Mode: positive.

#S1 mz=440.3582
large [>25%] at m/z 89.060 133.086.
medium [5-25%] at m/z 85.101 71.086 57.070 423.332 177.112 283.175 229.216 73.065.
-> Tentatively CCCCCCCCCCOCCOCCOCCOCCOCCOCCO or a related isomer (C22H46O7, [M+NH4]+). Class: Organooxygen compounds. (p = 0.64). Retention time: 704 s.
Annotated peaks: 423.332 = C22H47O7+ (NH3 lost); 283.175 = C12H27O7+ (C10H23N lost); 229.216 = C14H29O2+; 177.112 = C8H17O4+; 133.086 = C6H13O3+; 89.060 = C4H9O2+; 85.101 = C6H13+; 73.065 = C4H9O+; 71.086 = C5H11+; 57.070 = C4H9+
Candidates for C22H46O7 [M+NH4]+, with the chance of each: CCCCCCCCCCOCCOCCOCCOCCOCCOCCO (64%); CC(C)CCCCCCCOCCOCCOCCOCCOCCOCCO (6%); not listed (30%)

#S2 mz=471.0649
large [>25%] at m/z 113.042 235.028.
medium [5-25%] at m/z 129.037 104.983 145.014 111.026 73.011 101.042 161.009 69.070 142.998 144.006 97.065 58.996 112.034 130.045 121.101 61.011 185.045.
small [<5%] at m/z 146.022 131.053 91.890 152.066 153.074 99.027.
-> By mass alone: 121.101 C9H13+, 97.065 C6H9O+, 69.070 C5H9+. Formula: undetermined. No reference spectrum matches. Retention time: 705 s.

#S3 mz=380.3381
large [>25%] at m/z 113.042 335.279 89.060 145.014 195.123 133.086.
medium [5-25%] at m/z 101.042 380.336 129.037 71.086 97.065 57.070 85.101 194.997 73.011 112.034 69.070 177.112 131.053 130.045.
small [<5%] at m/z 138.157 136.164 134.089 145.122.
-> Ion formula C20H46NO5+; adduct and structure open. Class: Organooxygen compounds. A better scan would help confirm this. (p = 0.92). Retention time: 707 s.
Annotated peaks: 380.336 = C20H46NO5+ (precursor); 335.279 = C18H39O5+ (C2H7N lost); 195.123 = C8H19O5+ (C12H27N lost); 97.065 = C6H9O+; 85.101 = C6H13+; 71.086 = C5H11+; 69.070 = C5H9+; 57.070 = C4H9+

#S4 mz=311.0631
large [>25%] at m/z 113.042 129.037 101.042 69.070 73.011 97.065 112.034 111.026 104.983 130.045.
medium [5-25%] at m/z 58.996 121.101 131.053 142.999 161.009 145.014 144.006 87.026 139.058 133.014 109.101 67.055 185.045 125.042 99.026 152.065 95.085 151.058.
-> By mass alone: 109.101 C8H13+, 97.065 C6H9O+, 95.085 C7H11+, 69.070 C5H9+, 67.055 C5H7+. Formula: undetermined. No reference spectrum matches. Retention time: 704 s.

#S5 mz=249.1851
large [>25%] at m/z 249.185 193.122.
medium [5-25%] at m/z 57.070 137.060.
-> [M+H]+ of C16H24O2, probably 3',5'-Bis(tert-butyl)-4'-hydroxyacetophenone, CC(=O)c1cc(C(C)(C)C)c(O)c(C(C)(C)C)c1. (p = 0.76). Retention time: 706 s.
Annotated peaks: 249.185 = C16H25O2+ (precursor); 193.122 = C12H17O2+ (*c1cc(C(C)=O)cc(C(C)(C)C)c1O); 137.060 = C8H9O2+ (C8H16 lost); 57.070 = C4H9+ (*C(C)(C)C)
Candidates for C16H24O2 [M+H]+, with the chance of each: 3',5'-Bis(tert-butyl)-4'-hydroxyacetophenone, CC(=O)c1cc(C(C)(C)C)c(O)c(C(C)(C)C)c1 (76%); 1-(3,5-ditert-butyl-2-hydroxyphenyl)ethanone, CC(=O)c1cc(C(C)(C)C)cc(C(C)(C)C)c1O (3%); 7-tert-butyl-2,2,8-trimethyl-3,4-dihydrochromen-6-ol, Cc1c2c(cc(O)c1C(C)(C)C)CCC(C)(C)O2 (3%); not listed (18%)

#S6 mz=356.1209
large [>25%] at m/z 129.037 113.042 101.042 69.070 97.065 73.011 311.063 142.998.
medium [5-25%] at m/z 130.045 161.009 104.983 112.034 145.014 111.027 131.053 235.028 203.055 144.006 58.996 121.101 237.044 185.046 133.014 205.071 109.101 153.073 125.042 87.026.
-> Neutral losses: C2H7N to 311.063. By mass alone: 121.101 C9H13+, 109.101 C8H13+, 97.065 C6H9O+, 69.070 C5H9+. Candidate ion formulas, none certain: C13H26NO6S2+ 0.11. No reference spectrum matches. Retention time: 705 s.

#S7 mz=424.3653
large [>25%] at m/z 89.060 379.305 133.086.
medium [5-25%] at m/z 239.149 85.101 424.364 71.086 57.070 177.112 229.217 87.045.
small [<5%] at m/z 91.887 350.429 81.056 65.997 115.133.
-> Tentatively Laureth-5, CCCCCCCCCCCCOCCOCCOCCOCCOCCO or a related isomer (C22H46O6, [M+NH4]+). Class: Organooxygen compounds. (p = 0.68). Retention time: 705 s.
Annotated peaks: 424.364 = C22H50NO6+ (precursor); 379.305 = C20H43O6+ (C2H7N lost); 239.149 = C10H23O6+ (C12H27N lost); 229.217 = C14H29O2+ (C8H21NO4 lost); 87.045 = C4H7O2+; 85.101 = C6H13+; 71.086 = C5H11+; 57.070 = C4H9+
Candidates for C22H46O6 [M+NH4]+, with the chance of each: Laureth-5, CCCCCCCCCCCCOCCOCCOCCOCCOCCO (68%); CCCCCCCC(C)CCCOCCOCCOCCOCCOCCO (3%); CCCCCCCCC(C)CCOCCOCCOCCOCCOCCO (3%); not listed (26%)

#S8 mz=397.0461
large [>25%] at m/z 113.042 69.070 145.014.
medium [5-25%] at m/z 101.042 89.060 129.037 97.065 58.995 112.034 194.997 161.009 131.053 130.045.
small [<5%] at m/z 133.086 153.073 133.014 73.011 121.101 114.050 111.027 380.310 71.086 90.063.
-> By mass alone: 97.065 C6H9O+, 89.060 C4H9O2+, 69.070 C5H9+. Candidate ion formulas, none certain: C10H21O12S2+ 0.14. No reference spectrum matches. Retention time: 705 s.

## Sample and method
Source given for the study: 818|Bacteroides thetaiotaomicron
Instrument: Q Exactive
Extract: C18 SPE, methanol-water (1:1)
Method: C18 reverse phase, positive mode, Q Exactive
Time: 0 h
Treatment: Onions extract
Medium: PSB
Title: Bacteroides thetaiotaomicron and burger ingredients
Keywords: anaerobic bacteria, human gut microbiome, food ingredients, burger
